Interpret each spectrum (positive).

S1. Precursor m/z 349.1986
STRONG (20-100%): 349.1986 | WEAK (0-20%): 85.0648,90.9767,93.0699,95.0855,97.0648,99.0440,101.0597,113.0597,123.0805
Ion C18H30NaO5+, likely [M+Na]+ of C18H30O5; structure open. This ion alone may not settle the call. Eluted at 4.0 min.
Peak assignments: 349.1986 C18H30NaO5+ precursor | 113.0597 C6H9O2+ | 101.0597 C5H9O2+ | 99.0440 C5H7O2+ | 97.0648 C6H9O+ | 95.0855 C7H11+ | 93.0699 C7H9+ | 85.0648 C5H9O+

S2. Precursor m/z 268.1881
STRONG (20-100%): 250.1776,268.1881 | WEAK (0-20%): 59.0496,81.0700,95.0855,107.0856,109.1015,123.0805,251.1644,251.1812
Tentative formulas, best first: C13H27NNaO3+ (81% of fragment height). Losses from the precursor: H2O to 250.1776. Fragments with one fitting formula: 59.0496 C3H7O+. Eluted at 4.0 min.

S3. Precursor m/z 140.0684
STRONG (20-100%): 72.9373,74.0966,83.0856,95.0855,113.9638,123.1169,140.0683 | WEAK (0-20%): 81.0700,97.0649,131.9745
Ion formula probably C5H11NNaO2+. This spectrum alone may not be enough to confirm it. Some main peaks are unassigned, so the spectrum may be mixed. Eluted at 4.0 min.

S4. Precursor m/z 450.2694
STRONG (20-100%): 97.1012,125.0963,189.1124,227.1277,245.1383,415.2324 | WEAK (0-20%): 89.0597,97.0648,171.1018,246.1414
Ion formula probably C21H40NO9+. Eluted at 4.0 min.
Peak assignments: 415.2324 C21H35O8+ loss of H2O + NH3 | 245.1383 C12H21O5+ | 227.1277 C12H19O4+ | 189.1124 C9H17O4+ | 171.1018 C9H15O3+ | 125.0963 C8H13O+ | 97.1012 C7H13+ | 97.0648 C6H9O+ | 89.0597 C4H9O2+

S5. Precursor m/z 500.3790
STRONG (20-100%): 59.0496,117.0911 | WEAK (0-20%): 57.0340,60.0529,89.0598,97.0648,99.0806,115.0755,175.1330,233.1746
Likely PPG (8), CC(O)COC(C)COC(C)COC(C)COC(C)COC(C)COC(C)COC(C)CO (C24H50O9, [M+NH4]+). Eluted at 4.0 min.
Peak assignments: 233.1746 C12H25O4+ | 175.1330 C9H19O3+ | 117.0911 C6H13O2+ | 115.0755 C6H11O2+ | 59.0496 C3H7O+ | 57.0340 C3H5O+
Ranked candidates for C24H50O9 [M+NH4]+: PPG (8), CC(O)COC(C)COC(C)COC(C)COC(C)COC(C)COC(C)COC(C)CO, p=72% | CC(O)COC(C)COC(C)COC(C)COCC(C)OCC(C)OCC(C)OCC(C)O, p=6% | something else, p=22%

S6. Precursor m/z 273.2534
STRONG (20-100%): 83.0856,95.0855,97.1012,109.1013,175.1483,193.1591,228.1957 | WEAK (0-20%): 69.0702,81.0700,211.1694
Ion formula probably C15H33N2O2+. This spectrum alone may not be enough to confirm it. Eluted at 4.0 min.
Peak assignments: 228.1957 C13H26NO2+ loss of C2H7N | 109.1013 C8H13+ | 97.1012 C7H13+ | 95.0855 C7H11+ | 83.0856 C6H11+ | 81.0700 C6H9+ | 69.0702 C5H9+

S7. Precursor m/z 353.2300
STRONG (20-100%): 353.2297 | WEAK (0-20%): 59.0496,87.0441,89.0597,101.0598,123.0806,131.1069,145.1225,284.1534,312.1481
Ion formula probably C18H34NaO5+. This scan alone may not settle the call. Eluted at 4.1 min.
Peak assignments: 353.2297 C18H34NaO5+ precursor | 145.1225 C8H17O2+ | 131.1069 C7H15O2+ | 101.0598 C5H9O2+ | 87.0441 C4H7O2+ | 59.0496 C3H7O+

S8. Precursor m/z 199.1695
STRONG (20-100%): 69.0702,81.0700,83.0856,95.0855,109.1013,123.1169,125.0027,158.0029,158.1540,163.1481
The ion is C12H23O2+. Possibly formed in the source. Eluted at 4.1 min.
Peak assignments: 163.1481 C12H19+ loss of 2 H2O | 123.1169 C9H15+ loss of C3H8O2 | 109.1013 C8H13+ loss of C4H10O2 | 95.0855 C7H11+ | 83.0856 C6H11+ | 81.0700 C6H9+ | 69.0702 C5H9+

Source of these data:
This injection: blank or medium control
